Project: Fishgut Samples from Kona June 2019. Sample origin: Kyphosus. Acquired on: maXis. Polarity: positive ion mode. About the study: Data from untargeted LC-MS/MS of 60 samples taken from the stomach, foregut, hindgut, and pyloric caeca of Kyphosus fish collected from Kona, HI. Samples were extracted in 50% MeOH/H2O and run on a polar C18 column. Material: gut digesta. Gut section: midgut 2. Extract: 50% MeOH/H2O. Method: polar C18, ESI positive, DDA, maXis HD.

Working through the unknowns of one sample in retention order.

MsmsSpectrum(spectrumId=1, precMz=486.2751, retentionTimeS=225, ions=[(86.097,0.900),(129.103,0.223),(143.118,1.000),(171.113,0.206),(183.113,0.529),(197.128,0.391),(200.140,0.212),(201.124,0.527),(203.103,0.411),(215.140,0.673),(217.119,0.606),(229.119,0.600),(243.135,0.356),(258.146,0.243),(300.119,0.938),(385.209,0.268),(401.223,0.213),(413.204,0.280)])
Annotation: Small ions: 129.103 C6H13N2O+, 86.097 C5H12N+.

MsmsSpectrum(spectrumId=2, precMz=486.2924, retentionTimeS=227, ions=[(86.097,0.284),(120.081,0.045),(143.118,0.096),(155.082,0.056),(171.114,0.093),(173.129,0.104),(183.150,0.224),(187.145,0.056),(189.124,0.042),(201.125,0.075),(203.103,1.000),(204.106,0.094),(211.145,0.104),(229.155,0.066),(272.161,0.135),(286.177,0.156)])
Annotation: Small ions: 171.114 C8H15N2O2+, 143.118 C7H15N2O+, 86.097 C5H12N+. Ranked ion formulas (unconfirmed): C22H40N5O7+ (92% of fragment height).

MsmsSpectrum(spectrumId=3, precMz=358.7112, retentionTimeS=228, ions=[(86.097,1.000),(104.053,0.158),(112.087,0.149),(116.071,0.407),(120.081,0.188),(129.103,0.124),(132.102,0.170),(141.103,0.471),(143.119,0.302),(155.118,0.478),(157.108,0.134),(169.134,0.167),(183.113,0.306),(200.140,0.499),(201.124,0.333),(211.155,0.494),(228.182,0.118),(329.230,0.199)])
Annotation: Small ions: 157.108 C6H13N4O+, 143.119 C7H15N2O+, 129.103 C6H13N2O+, 120.081 C8H10N+, 116.071 C5H10NO2+, 112.087 C5H10N3+, 86.097 C5H12N+.

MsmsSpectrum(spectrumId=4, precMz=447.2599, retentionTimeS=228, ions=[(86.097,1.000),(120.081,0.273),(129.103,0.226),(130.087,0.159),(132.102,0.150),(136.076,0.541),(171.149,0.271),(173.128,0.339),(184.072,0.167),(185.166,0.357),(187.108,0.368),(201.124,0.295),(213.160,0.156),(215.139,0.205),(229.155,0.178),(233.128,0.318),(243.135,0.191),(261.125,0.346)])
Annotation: Small ions: 136.076 C8H10NO+, 130.087 C6H12NO2+, 129.103 C6H13N2O+, 120.081 C8H10N+, 86.097 C5H12N+.

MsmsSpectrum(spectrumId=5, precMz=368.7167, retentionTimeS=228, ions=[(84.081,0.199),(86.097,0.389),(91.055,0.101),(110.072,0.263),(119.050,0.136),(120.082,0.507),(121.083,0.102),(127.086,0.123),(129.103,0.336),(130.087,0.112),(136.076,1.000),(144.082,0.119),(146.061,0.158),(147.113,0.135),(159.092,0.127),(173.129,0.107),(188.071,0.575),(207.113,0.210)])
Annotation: Small ions: 159.092 C10H11N2+, 147.113 C6H15N2O2+, 144.082 C10H10N+, 130.087 C6H12NO2+, 129.103 C6H13N2O+, 120.082 C8H10N+, 91.055 C7H7+, 86.097 C5H12N+, 84.081 C5H10N+.

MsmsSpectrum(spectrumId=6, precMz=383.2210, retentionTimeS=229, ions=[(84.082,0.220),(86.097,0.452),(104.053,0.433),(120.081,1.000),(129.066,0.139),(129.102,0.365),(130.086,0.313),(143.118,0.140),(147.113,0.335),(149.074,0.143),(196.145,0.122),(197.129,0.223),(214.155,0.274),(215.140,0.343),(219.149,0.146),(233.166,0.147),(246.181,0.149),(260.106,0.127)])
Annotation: Small ions: 147.113 C6H15N2O2+, 129.066 C5H9N2O2+, 120.081 C8H10N+, 86.097 C5H12N+, 84.082 C5H10N+.

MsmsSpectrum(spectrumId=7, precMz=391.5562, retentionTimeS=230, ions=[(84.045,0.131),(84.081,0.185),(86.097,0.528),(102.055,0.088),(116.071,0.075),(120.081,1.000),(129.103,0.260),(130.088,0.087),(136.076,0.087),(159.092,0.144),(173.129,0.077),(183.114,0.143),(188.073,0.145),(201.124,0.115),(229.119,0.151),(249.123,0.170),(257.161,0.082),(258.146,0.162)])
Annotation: Small ions: 159.092 C10H11N2+, 136.076 C8H10NO+, 130.088 C6H12NO2+, 129.103 C6H13N2O+, 120.081 C8H10N+, 116.071 C5H10NO2+, 102.055 C4H8NO2+, 86.097 C5H12N+, 84.081 C5H10N+, 84.045 C4H6NO+.

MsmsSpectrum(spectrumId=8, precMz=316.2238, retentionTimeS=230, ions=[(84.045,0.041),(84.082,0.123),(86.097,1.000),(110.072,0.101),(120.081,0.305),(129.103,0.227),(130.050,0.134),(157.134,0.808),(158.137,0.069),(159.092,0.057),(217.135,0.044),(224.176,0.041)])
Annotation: C15H30N3O4+; most likely C15H29N3O4 as [M+H]+. No structure assigned. This scan alone may not settle the call. Estimated probability 0.87.
Annotated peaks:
- 84.045 C4H6NO+
- 84.082 C5H10N+
- 86.097 C5H12N+
- 110.072 C5H8N3+
- 120.081 C8H10N+
- 129.103 C6H13N2O+
- 130.050 C5H8NO3+
- 157.134 C8H17N2O+
- 159.092 C10H11N2+
- 217.135 C13H17N2O+ (loss of C2H13NO3)
- 224.176 C12H22N3O+ (loss of C3H8O3)
Ranked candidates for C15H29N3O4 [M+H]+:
- Leu-Ala-Leu, CC(C)CC(N)C(=O)NC(C)C(=O)NC(CC(C)C)C(=O)O 11%
- something else 89%

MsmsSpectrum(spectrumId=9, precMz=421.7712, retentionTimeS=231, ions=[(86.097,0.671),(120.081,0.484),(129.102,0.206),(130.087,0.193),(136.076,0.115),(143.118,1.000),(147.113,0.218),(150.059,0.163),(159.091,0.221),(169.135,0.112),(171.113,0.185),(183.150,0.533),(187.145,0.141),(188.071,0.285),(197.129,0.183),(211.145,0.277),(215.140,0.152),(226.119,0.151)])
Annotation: Small ions: 169.135 C9H17N2O+, 159.091 C10H11N2+, 147.113 C6H15N2O2+, 130.087 C6H12NO2+, 120.081 C8H10N+, 86.097 C5H12N+.

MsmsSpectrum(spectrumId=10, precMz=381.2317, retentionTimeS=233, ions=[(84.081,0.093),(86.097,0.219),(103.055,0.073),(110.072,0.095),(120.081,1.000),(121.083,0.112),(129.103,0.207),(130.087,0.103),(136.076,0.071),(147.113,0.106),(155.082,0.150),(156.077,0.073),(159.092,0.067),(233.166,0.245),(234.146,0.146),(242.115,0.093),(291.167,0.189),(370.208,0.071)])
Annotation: Small ions: 159.092 C10H11N2+, 156.077 C6H10N3O2+, 155.082 C7H11N2O2+, 147.113 C6H15N2O2+, 130.087 C6H12NO2+, 129.103 C6H13N2O+, 120.081 C8H10N+, 110.072 C5H8N3+, 103.055 C8H7+, 86.097 C5H12N+, 84.081 C5H10N+.

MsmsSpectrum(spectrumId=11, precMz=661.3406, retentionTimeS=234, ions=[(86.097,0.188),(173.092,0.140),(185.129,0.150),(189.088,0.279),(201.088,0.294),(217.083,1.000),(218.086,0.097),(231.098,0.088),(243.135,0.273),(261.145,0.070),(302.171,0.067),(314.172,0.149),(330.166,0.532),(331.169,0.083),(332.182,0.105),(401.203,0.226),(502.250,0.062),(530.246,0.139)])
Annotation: Small ions: 173.092 C7H13N2O3+, 86.097 C5H12N+.

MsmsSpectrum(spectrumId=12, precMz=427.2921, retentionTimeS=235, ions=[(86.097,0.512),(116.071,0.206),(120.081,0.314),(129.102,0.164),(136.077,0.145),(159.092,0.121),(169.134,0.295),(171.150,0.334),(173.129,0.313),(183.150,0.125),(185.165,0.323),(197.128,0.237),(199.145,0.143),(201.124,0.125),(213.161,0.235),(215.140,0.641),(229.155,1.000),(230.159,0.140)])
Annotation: C21H39N4O5+; most likely C21H38N4O5 as [M+H]+. No structure assigned. Estimated probability 0.88.
Annotated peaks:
- 86.097 C5H12N+
- 116.071 C5H10NO2+
- 120.081 C8H10N+
- 129.102 C6H13N2O+
- 136.077 C8H10NO+
- 159.092 C10H11N2+
- 169.134 C9H17N2O+
- 171.150 C9H19N2O+
- 173.129 C8H17N2O2+
- 183.150 C10H19N2O+
- 185.165 C10H21N2O+
- 197.128 C10H17N2O2+
- 199.145 C10H19N2O2+
- 201.124 C9H17N2O3+
- 213.161 C11H21N2O2+
- 215.140 C10H19N2O3+
- 229.155 C11H21N2O3+
Ranked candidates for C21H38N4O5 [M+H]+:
- CCC(C)C(NC(=O)C1CCCN1C(=O)C(NC(=O)C(N)C(C)C)C(C)C)C(=O)O (in silico) 7%
- CC(C)CC(NC(=O)C(N)C(C)C)C(=O)N1CCCC1C(=O)NC(C(=O)O)C(C)C 3%
- CC(C)CC(NC(=O)C1CCCN1C(=O)C(NC(=O)C(N)C(C)C)C(C)C)C(=O)O (in silico) 3%
- something else 87%

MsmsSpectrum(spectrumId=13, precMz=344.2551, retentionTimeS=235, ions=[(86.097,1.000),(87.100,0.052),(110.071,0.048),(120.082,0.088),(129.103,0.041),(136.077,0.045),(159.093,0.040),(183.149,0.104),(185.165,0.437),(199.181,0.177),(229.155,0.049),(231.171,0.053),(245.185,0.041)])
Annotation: [M+H]+ of C17H33N3O4; a weak lead is Leu-Val-Ile, CCC(C)C(NC(=O)C(NC(=O)C(N)CC(C)C)C(C)C)C(=O)O or something close to it. Estimated probability 0.51.
Annotated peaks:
- 86.097 C5H12N+
- 110.071 C5H8N3+
- 120.082 C8H10N+
- 129.103 C6H13N2O+
- 159.093 C10H11N2+
- 183.149 C10H19N2O+
- 185.165 C10H21N2O+
- 199.181 C11H23N2O+
- 229.155 C11H21N2O3+
- 231.171 C11H23N2O3+

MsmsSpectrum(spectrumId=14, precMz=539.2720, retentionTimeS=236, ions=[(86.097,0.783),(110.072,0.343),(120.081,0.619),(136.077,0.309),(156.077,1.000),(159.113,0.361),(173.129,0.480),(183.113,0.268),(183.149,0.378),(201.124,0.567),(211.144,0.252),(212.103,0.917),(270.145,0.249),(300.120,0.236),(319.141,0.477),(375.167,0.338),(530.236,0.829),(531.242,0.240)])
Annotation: Small ions: 173.129 C8H17N2O2+, 136.077 C8H10NO+, 120.081 C8H10N+, 86.097 C5H12N+.

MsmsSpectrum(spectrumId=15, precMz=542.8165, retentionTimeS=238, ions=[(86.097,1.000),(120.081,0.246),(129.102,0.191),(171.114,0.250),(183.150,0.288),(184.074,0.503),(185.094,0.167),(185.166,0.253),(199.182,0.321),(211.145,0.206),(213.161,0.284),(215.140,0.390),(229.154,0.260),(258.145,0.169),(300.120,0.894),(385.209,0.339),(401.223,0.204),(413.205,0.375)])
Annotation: Small ions: 120.081 C8H10N+, 86.097 C5H12N+.

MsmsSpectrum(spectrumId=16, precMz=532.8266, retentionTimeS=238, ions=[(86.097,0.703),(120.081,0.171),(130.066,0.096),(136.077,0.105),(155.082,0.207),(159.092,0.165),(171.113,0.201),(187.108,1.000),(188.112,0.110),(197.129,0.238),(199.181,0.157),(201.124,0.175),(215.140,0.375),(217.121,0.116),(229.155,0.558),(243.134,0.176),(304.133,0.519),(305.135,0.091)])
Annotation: Small ions: 159.092 C10H11N2+, 130.066 C9H8N+, 120.081 C8H10N+, 86.097 C5H12N+.

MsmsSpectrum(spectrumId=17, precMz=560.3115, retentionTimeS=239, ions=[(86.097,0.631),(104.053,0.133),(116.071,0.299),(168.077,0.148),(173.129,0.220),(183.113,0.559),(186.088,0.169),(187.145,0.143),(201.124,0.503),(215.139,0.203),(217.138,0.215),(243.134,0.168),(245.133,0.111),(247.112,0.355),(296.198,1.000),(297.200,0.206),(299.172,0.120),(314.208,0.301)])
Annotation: Best ion formula, uncertain: C25H46N5O7S+. Estimated probability 0.69.
Annotated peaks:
- 86.097 C5H12N+
- 104.053 C4H10NS+
- 116.071 C5H10NO2+
- 168.077 C7H10N3O2+
- 173.129 C8H17N2O2+
- 183.113 C9H15N2O2+
- 186.088 C7H12N3O3+
- 187.145 C9H19N2O2+
- 201.124 C9H17N2O3+
- 215.139 C10H19N2O3+
- 217.138 C10H21N2OS+
- 243.134 C11H19N2O4+
- 296.198 C15H26N3O3+
- 299.172 C13H23N4O4+
- 314.208 C15H28N3O4+

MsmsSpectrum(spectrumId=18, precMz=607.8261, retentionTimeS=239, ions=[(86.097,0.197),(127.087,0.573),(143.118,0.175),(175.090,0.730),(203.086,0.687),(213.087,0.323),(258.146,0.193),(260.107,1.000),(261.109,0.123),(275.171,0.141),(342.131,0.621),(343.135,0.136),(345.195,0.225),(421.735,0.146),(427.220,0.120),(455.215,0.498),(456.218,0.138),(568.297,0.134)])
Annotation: Small ions: 86.097 C5H12N+.

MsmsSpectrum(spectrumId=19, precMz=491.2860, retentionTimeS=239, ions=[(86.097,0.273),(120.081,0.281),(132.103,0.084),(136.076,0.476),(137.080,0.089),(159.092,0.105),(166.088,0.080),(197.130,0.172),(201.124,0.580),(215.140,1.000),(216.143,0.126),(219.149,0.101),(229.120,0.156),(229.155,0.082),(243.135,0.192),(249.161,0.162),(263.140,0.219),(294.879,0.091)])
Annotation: Best ion formula, uncertain: C25H39N4O6+. This spectrum alone may not be enough to confirm it. Estimated probability 0.52.
Annotated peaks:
- 86.097 C5H12N+
- 120.081 C8H10N+
- 132.103 C6H14NO2+
- 136.076 C8H10NO+
- 159.092 C10H11N2+
- 166.088 C9H12NO2+
- 197.130 C10H17N2O2+
- 201.124 C9H17N2O3+
- 215.140 C10H19N2O3+
- 219.149 C13H19N2O+
- 229.120 C10H17N2O4+
- 229.155 C11H21N2O3+
- 243.135 C11H19N2O4+
- 249.161 C14H21N2O2+
- 263.140 C14H19N2O3+

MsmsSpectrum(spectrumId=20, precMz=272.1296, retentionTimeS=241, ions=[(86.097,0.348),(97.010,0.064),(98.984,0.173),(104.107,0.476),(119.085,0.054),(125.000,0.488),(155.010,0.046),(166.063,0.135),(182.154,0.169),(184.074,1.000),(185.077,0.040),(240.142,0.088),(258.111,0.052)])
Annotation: Small ions: 119.085 C9H11+, 104.107 C5H14NO+, 86.097 C5H12N+.

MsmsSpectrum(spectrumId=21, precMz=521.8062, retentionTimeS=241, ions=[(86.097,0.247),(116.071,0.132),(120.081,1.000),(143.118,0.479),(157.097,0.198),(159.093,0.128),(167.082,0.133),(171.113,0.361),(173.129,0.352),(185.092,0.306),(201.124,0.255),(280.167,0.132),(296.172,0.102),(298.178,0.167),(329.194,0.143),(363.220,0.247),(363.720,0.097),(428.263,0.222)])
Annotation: Small ions: 173.129 C8H17N2O2+, 159.093 C10H11N2+, 120.081 C8H10N+, 116.071 C5H10NO2+, 86.097 C5H12N+.

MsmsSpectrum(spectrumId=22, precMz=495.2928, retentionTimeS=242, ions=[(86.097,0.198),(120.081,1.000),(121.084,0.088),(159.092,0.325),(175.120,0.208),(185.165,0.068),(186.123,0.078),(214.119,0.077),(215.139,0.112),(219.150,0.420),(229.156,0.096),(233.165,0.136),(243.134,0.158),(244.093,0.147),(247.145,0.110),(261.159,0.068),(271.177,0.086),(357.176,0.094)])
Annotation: Small ions: 159.092 C10H11N2+, 120.081 C8H10N+, 86.097 C5H12N+. Ranked ion formulas (unconfirmed): C23H39N6O6+ (96% of fragment height).

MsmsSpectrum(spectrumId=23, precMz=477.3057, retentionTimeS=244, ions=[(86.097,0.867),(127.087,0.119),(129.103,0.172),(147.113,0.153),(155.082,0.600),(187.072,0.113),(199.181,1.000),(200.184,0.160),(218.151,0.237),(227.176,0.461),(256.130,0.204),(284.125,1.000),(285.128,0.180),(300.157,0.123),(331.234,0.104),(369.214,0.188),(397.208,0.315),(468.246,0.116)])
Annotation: Small ions: 155.082 C7H11N2O2+, 147.113 C6H15N2O2+, 129.103 C6H13N2O+, 127.087 C6H11N2O+, 86.097 C5H12N+. Ranked ion formulas (unconfirmed): C25H41N4O5+ (83% of fragment height).

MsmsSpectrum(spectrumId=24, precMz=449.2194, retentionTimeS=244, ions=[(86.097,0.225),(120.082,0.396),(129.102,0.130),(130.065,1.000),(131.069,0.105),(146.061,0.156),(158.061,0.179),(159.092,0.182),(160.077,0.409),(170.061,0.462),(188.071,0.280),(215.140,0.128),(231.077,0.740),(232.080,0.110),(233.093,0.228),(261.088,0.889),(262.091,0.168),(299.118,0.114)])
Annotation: Best ion formula, uncertain: C25H29N4O4+. Estimated probability 0.58.
Annotated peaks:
- 86.097 C5H12N+
- 120.082 C8H10N+
- 129.102 C6H13N2O+
- 130.065 C9H8N+
- 146.061 C9H8NO+
- 158.061 C10H8NO+
- 159.092 C10H11N2+
- 160.077 C10H10NO+
- 170.061 C11H8NO+
- 188.071 C11H10NO2+
- 215.140 C10H19N2O3+
- 231.077 C12H11N2O3+
- 233.093 C12H13N2O3+
- 261.088 C13H13N2O4+
- 299.118 C20H15N2O+
Ranked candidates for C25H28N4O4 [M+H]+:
- C[N+](C)(C)C(Cc1c[nH]c2c(O)cccc12)C(=O)NC(Cc1c[nH]c2ccccc12)C(=O)[O-] 16%
- C[N+](C)(C)C(Cc1c[nH]c2c(O)cccc12)C(=O)NC(Cc1cc2ccccc2[nH]1)C(=O)[O-] 6%
- something else 78%

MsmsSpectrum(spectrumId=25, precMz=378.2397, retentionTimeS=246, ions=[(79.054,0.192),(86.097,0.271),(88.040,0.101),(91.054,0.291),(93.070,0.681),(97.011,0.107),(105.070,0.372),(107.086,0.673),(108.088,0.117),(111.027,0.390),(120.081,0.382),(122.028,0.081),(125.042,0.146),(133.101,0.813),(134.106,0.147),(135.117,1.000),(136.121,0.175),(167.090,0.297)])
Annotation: [M+H]+ of C20H31N3O4; a weak lead is Val-Ile-Phe, CCC(C)C(NC(=O)C(N)C(C)C)C(=O)NC(Cc1ccccc1)C(=O)O or something close to it. This scan alone may not settle the call. Estimated probability 0.51.
Annotated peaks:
- 79.054 C6H7+
- 86.097 C5H12N+
- 88.040 C3H6NO2+
- 91.054 C7H7+
- 93.070 C7H9+
- 105.070 C8H9+
- 107.086 C8H11+
- 120.081 C8H10N+
- 133.101 C10H13+
- 135.117 C10H15+
Ranked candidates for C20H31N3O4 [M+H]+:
- Val-Leu-Phe, CC(C)CC(NC(=O)C(N)C(C)C)C(=O)NC(Cc1ccccc1)C(=O)O 15%
- Val-Ile-Phe, CCC(C)C(NC(=O)C(N)C(C)C)C(=O)NC(Cc1ccccc1)C(=O)O 6%
- something else 79%
